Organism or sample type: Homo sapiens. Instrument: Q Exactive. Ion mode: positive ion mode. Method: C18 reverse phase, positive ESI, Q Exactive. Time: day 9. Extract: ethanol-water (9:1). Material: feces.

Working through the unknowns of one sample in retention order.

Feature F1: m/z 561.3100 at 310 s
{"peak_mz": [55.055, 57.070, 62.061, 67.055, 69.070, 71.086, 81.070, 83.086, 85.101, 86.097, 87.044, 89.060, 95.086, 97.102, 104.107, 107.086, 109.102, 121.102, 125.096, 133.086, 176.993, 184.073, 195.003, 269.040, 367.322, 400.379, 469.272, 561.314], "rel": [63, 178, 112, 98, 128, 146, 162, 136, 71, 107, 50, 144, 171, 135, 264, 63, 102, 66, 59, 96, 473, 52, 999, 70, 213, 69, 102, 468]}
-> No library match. Formula: undetermined. By mass alone: 121.102 C9H13+, 109.102 C8H13+, 107.086 C8H11+, 104.107 C5H14NO+, 97.102 C7H13+, 95.086 C7H11+, 89.060 C4H9O2+, 87.044 C4H7O2+, 86.097 C5H12N+, 85.101 C6H13+, 83.086 C6H11+, 81.070 C6H9+, 71.086 C5H11+, 69.070 C5H9+, 67.055 C5H7+, 62.061 C2H8NO+, 57.070 C4H9+, 55.055 C4H7+. Often a marker: 104.107 (choline); isomers are possible.

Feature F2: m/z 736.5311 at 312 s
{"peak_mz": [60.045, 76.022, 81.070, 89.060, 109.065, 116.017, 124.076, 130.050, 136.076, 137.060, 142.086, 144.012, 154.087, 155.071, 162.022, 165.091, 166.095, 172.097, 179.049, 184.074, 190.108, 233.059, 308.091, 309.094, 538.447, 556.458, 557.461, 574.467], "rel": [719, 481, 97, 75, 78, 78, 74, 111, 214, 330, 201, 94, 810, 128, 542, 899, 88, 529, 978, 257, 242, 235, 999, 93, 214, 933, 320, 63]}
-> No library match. Tentative formulas, best first: C42H75NO7P+ (score 0.28, explains 95%). By mass alone: 130.050 C5H8NO3+, 89.060 C4H9O2+, 81.070 C6H9+, 60.045 C2H6NO+.

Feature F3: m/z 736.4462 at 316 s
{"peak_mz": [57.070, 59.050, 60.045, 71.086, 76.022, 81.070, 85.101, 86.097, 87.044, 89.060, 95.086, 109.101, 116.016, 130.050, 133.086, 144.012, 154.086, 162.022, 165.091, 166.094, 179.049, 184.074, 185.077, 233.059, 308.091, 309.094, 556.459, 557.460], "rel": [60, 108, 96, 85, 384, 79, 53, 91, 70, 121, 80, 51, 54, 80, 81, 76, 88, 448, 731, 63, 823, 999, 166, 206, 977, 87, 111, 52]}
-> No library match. Formula: undetermined. By mass alone: 130.050 C5H8NO3+, 109.101 C8H13+, 95.086 C7H11+, 89.060 C4H9O2+, 87.044 C4H7O2+, 86.097 C5H12N+, 85.101 C6H13+, 81.070 C6H9+, 71.086 C5H11+, 60.045 C2H6NO+, 59.050 C3H7O+, 57.070 C4H9+.

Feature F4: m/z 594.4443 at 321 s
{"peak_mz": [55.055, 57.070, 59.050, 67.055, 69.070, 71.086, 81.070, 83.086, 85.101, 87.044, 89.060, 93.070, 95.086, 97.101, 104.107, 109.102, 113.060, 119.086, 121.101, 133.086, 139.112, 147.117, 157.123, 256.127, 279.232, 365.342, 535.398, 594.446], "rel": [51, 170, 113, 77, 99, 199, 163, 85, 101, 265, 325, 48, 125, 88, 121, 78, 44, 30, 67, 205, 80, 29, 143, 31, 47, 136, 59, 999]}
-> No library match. Formula: undetermined. By mass alone: 147.117 C11H15+, 121.101 C9H13+, 119.086 C9H11+, 109.102 C8H13+, 104.107 C5H14NO+, 97.101 C7H13+, 95.086 C7H11+, 93.070 C7H9+, 89.060 C4H9O2+, 87.044 C4H7O2+, 85.101 C6H13+, 83.086 C6H11+, 81.070 C6H9+, 71.086 C5H11+, 69.070 C5H9+, 67.055 C5H7+, 59.050 C3H7O+, 57.070 C4H9+, 55.055 C4H7+. Often a marker: 104.107 (choline), 89.060 (polyethylene glycol unit); isomers are possible.

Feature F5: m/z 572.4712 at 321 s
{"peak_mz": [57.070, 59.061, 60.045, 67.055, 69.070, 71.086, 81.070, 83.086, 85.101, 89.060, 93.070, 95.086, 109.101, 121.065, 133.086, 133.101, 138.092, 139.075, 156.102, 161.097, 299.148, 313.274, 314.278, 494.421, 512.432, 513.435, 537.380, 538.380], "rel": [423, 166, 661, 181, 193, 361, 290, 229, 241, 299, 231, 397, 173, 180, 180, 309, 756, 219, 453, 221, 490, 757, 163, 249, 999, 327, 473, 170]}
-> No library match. Formula: undetermined. By mass alone: 133.101 C10H13+, 133.086 C6H13O3+, 109.101 C8H13+, 95.086 C7H11+, 93.070 C7H9+, 89.060 C4H9O2+, 85.101 C6H13+, 83.086 C6H11+, 81.070 C6H9+, 71.086 C5H11+, 69.070 C5H9+, 67.055 C5H7+, 60.045 C2H6NO+, 59.061 C2H7N2+, 57.070 C4H9+. Often a marker: 133.086 (polyethylene glycol unit), 89.060 (polyethylene glycol unit); isomers are possible.

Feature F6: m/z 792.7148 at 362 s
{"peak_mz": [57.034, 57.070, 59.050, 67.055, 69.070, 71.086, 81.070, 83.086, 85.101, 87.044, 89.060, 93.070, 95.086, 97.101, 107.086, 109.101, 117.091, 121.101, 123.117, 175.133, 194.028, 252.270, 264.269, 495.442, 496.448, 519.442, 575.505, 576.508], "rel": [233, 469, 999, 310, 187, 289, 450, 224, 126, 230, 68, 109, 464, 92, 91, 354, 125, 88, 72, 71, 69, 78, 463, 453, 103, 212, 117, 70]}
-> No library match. Formula: undetermined. By mass alone: 123.117 C9H15+, 121.101 C9H13+, 109.101 C8H13+, 107.086 C8H11+, 97.101 C7H13+, 95.086 C7H11+, 93.070 C7H9+, 89.060 C4H9O2+, 87.044 C4H7O2+, 85.101 C6H13+, 83.086 C6H11+, 81.070 C6H9+, 71.086 C5H11+, 69.070 C5H9+, 67.055 C5H7+, 59.050 C3H7O+, 57.070 C4H9+, 57.034 C3H5O+.

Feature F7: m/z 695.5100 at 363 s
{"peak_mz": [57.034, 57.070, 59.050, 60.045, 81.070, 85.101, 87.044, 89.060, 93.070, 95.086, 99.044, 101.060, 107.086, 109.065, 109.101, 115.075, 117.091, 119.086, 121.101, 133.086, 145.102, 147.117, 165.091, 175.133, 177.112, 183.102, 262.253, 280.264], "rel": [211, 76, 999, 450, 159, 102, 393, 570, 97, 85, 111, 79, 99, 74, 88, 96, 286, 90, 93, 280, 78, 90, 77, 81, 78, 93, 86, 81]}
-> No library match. Formula: undetermined. By mass alone: 147.117 C11H15+, 145.102 C11H13+, 121.101 C9H13+, 119.086 C9H11+, 109.101 C8H13+, 107.086 C8H11+, 95.086 C7H11+, 93.070 C7H9+, 89.060 C4H9O2+, 87.044 C4H7O2+, 85.101 C6H13+, 81.070 C6H9+, 60.045 C2H6NO+, 59.050 C3H7O+, 57.070 C4H9+, 57.034 C3H5O+. Often a marker: 89.060 (polyethylene glycol unit); isomers are possible.

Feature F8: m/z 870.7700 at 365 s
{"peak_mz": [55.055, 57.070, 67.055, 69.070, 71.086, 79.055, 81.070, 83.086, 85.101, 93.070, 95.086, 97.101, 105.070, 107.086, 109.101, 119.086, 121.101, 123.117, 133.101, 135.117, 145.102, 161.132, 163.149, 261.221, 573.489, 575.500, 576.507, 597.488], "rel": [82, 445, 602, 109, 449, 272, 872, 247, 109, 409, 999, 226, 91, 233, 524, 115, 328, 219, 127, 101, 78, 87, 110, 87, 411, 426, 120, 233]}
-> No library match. Formula: undetermined. By mass alone: 163.149 C12H19+, 161.132 C12H17+, 145.102 C11H13+, 135.117 C10H15+, 133.101 C10H13+, 123.117 C9H15+, 121.101 C9H13+, 119.086 C9H11+, 109.101 C8H13+, 107.086 C8H11+, 105.070 C8H9+, 97.101 C7H13+, 95.086 C7H11+, 93.070 C7H9+, 85.101 C6H13+, 83.086 C6H11+, 81.070 C6H9+, 79.055 C6H7+, 71.086 C5H11+, 69.070 C5H9+, 67.055 C5H7+, 57.070 C4H9+, 55.055 C4H7+.

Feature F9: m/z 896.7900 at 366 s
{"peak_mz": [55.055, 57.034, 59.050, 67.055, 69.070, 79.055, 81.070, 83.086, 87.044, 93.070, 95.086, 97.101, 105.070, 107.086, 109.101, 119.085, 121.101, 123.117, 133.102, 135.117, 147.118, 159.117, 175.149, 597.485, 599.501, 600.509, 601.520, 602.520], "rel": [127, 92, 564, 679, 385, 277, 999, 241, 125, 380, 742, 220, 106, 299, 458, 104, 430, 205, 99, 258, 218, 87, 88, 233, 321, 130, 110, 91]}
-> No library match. Formula: undetermined. By mass alone: 159.117 C12H15+, 147.118 C11H15+, 135.117 C10H15+, 133.102 C10H13+, 123.117 C9H15+, 121.101 C9H13+, 119.085 C9H11+, 109.101 C8H13+, 107.086 C8H11+, 105.070 C8H9+, 97.101 C7H13+, 95.086 C7H11+, 93.070 C7H9+, 87.044 C4H7O2+, 83.086 C6H11+, 81.070 C6H9+, 79.055 C6H7+, 69.070 C5H9+, 67.055 C5H7+, 59.050 C3H7O+, 57.034 C3H5O+, 55.055 C4H7+.

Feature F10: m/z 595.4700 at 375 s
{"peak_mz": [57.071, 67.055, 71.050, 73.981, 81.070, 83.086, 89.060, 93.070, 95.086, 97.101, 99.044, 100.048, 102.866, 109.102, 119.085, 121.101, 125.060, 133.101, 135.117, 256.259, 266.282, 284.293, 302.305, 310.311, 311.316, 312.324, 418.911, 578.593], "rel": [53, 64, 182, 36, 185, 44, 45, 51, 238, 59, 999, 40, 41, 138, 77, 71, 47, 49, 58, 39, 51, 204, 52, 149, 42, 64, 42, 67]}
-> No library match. Tentative formulas, best first: C34H63N2O6+ (score 0.16, explains 89%). By mass alone: 135.117 C10H15+, 121.101 C9H13+, 119.085 C9H11+, 109.102 C8H13+, 97.101 C7H13+, 95.086 C7H11+, 93.070 C7H9+, 81.070 C6H9+, 71.050 C4H7O+, 67.055 C5H7+, 57.071 C4H9+.

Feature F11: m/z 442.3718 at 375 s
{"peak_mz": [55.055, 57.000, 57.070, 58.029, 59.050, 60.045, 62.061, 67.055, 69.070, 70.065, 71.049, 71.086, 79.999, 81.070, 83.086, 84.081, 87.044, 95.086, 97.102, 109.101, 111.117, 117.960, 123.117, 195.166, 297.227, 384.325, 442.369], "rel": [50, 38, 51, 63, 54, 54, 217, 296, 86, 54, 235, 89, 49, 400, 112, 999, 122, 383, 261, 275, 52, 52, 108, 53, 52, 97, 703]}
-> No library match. Tentative formulas, best first: C26H52NO2S+ (score 0.83, explains 93%). The first would be C26H51NO2S as [M+H]+. If C26H52NO2S+: assigned ions: 123.117 C9H15+, 111.117 C8H15+, 109.101 C8H13+, 97.102 C7H13+, 95.086 C7H11+, 87.044 C4H7O2+, 84.081 C5H10N+, 83.086 C6H11+, 81.070 C6H9+, 71.086 C5H11+, 71.049 C4H7O+, 70.065 C4H8N+, 69.070 C5H9+, 67.055 C5H7+, 62.061 C2H8NO+, 60.045 C2H6NO+, 59.050 C3H7O+, 58.029 C2H4NO+, 57.070 C4H9+, 55.055 C4H7+.

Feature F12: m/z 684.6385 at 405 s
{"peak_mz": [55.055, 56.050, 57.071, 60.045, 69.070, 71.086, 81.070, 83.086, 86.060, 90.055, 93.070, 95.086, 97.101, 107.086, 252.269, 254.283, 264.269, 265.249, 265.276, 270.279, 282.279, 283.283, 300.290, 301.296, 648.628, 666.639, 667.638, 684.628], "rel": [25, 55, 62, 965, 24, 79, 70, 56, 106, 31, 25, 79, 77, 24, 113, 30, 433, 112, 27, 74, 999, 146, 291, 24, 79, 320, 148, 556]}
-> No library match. Formula: undetermined. By mass alone: 97.101 C7H13+, 95.086 C7H11+, 86.060 C4H8NO+, 83.086 C6H11+, 81.070 C6H9+, 71.086 C5H11+, 60.045 C2H6NO+, 57.071 C4H9+, 56.050 C3H6N+.

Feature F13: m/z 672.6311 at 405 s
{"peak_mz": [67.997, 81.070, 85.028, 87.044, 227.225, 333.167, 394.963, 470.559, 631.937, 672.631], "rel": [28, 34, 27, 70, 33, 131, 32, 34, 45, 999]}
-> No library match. Formula: undetermined. By mass alone: 87.044 C4H7O2+, 85.028 C4H5O2+, 81.070 C6H9+.

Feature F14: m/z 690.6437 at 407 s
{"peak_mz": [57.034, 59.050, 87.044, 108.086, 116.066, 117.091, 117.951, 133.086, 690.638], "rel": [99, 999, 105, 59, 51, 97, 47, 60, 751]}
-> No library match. Tentative formulas, best first: C44H84NO4+ (score 0.37, explains 76%). By mass alone: 133.086 C6H13O3+, 87.044 C4H7O2+, 59.050 C3H7O+, 57.034 C3H5O+.

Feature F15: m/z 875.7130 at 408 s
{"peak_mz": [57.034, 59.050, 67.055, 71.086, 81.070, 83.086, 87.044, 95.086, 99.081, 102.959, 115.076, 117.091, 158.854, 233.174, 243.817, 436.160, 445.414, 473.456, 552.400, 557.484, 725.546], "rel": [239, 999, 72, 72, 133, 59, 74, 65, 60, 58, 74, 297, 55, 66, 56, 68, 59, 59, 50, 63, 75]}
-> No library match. Formula: undetermined. By mass alone: 99.081 C6H11O+, 95.086 C7H11+, 87.044 C4H7O2+, 83.086 C6H11+, 81.070 C6H9+, 71.086 C5H11+, 67.055 C5H7+, 59.050 C3H7O+, 57.034 C3H5O+.

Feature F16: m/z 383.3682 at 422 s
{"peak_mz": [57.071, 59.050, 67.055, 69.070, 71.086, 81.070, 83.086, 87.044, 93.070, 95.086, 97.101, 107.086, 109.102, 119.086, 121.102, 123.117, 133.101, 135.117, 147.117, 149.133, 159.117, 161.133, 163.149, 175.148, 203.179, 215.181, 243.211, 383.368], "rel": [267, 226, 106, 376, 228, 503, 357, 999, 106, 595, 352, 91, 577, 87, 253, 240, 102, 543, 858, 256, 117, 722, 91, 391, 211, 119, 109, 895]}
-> Composition C28H47+; not identified further. Class: Steroids and steroid derivatives. Estimated probability 1.00.
Peak assignments: m/z 57.071 C4H9+; m/z 67.055 C5H7+; m/z 69.070 C5H9+; m/z 71.086 C5H11+; m/z 81.070 C6H9+; m/z 83.086 C6H11+; m/z 93.070 C7H9+; m/z 95.086 C7H11+; m/z 97.101 C7H13+; m/z 107.086 C8H11+; m/z 109.102 C8H13+; m/z 119.086 C9H11+; m/z 121.102 C9H13+; m/z 123.117 C9H15+; m/z 133.101 C10H13+; m/z 135.117 C10H15+; m/z 147.117 C11H15+; m/z 149.133 C11H17+; m/z 159.117 C12H15+; m/z 161.133 C12H17+; m/z 163.149 C12H19+; m/z 175.148 C13H19+; m/z 203.179 C15H23+; m/z 215.181 C16H23+; m/z 243.211 C18H27+; m/z 383.368 precursor
Chance of each structure: Campesterol, CC(C)C(C)CCC(C)C1CCC2C3CC=C4CC(O)CCC4(C)C3CCC12C as [M+H-H2O]+, p=0.26; 6alpha-hydroxycampestanol, CC(C)C(C)CCC(C)C1CCC2C3CC(O)C4CC(O)CCC4(C)C3CCC12C as [M+H-2H2O]+, p=0.04; other, p=0.70

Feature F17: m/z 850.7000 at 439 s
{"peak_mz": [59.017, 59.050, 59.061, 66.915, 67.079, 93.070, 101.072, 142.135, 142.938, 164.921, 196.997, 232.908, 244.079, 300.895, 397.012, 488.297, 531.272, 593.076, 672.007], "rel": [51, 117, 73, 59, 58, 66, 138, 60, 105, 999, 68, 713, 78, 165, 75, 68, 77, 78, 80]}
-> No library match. Formula: undetermined. By mass alone: 101.072 C4H9N2O+, 93.070 C7H9+, 59.061 C2H7N2+, 59.050 C3H7O+.
